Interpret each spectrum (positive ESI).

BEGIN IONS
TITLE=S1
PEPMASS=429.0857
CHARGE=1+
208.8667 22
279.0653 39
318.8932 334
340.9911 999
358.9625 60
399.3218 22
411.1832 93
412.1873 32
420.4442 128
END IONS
Likely siloxane background ion. A better scan would help confirm this. Estimated probability 0.93. Retention time: 301 s.

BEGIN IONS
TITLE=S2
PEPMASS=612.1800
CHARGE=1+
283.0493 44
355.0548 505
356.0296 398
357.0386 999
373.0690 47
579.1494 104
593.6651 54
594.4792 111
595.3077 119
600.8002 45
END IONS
Likely siloxane background ion. A better scan would help confirm this. Estimated probability 0.93. Retention time: 303 s.

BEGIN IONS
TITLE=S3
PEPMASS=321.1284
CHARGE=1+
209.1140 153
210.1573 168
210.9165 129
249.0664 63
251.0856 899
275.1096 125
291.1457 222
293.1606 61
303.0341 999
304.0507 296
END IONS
Tentative composition C15H22NaO6+. A better scan would help confirm this. Some main peaks are unassigned, so the spectrum may be mixed. Retention time: 308 s.

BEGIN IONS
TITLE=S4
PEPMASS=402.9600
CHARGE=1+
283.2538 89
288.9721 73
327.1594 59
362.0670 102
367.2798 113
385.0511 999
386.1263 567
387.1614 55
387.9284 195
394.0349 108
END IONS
Likely inorganic or metal-containing ion. A better scan would help confirm this. Estimated probability 0.77. Retention time: 310 s.

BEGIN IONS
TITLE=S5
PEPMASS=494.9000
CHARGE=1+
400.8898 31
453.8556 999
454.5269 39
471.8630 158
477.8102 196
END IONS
Likely inorganic or metal-containing ion. Estimated probability 0.65. Retention time: 318 s.

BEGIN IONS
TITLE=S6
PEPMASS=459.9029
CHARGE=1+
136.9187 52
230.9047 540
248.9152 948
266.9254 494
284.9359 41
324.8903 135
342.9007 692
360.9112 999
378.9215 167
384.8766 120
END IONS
Likely inorganic or metal-containing ion. Estimated probability 0.80. Retention time: 319 s.

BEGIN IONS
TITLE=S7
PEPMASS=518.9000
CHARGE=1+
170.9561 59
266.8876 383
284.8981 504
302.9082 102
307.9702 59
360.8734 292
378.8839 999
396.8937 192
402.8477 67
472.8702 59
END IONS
Likely inorganic or metal-containing ion. Estimated probability 0.80. Retention time: 320 s.

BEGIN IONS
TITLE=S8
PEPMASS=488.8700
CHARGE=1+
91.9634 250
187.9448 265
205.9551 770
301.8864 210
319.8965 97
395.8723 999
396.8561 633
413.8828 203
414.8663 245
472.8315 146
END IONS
Likely inorganic or metal-containing ion. Estimated probability 0.80. Retention time: 321 s.

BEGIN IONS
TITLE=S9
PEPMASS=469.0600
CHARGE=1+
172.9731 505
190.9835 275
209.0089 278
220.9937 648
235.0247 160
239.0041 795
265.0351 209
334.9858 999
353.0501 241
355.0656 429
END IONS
Likely metal adduct ion. Estimated probability 0.51. Retention time: 322 s.

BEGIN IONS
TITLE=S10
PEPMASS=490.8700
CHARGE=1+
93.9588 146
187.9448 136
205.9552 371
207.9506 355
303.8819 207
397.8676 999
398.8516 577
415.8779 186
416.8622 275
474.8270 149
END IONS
Likely inorganic or metal-containing ion. Estimated probability 0.80. Retention time: 323 s.

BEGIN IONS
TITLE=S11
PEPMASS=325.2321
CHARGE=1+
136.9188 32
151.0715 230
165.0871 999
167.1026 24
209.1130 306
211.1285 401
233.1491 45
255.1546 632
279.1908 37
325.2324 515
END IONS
Tentative formulas, best first: C17H34NaO4+ (score 0.26, explains 82%). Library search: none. Retention time: 325 s.

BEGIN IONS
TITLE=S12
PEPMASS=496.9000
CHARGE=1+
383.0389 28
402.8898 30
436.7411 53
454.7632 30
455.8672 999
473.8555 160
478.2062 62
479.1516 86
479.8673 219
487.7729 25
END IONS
Likely inorganic or metal-containing ion. Estimated probability 0.65. Retention time: 331 s.

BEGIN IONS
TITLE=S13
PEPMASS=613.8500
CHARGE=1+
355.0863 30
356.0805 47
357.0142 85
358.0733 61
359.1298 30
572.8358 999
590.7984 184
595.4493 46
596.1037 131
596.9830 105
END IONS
Likely inorganic or metal-containing ion. A better scan would help confirm this. Estimated probability 0.78. Retention time: 333 s.

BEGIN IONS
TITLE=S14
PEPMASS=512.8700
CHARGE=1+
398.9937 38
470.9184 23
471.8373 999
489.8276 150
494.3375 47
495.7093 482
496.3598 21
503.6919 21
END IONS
Likely inorganic or metal-containing ion. Estimated probability 0.80. Retention time: 335 s.

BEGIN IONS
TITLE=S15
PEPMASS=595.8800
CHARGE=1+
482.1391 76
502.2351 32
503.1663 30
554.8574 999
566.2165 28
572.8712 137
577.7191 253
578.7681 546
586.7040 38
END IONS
Likely inorganic or metal-containing ion. Estimated probability 0.80. Retention time: 338 s.

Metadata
Organism: Homo sapiens
MS platform: LTQ Orbitrap Velos
Study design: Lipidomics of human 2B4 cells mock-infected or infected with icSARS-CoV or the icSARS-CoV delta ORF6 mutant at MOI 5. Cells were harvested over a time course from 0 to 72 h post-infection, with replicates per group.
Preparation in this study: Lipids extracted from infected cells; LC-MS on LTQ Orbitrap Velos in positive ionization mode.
Material: cells
Treatment: icSARS-CoV infection
Dose: MOI 5
Strain: 2B4
Method: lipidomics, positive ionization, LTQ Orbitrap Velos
Time: 60 h post-infection
Dataset: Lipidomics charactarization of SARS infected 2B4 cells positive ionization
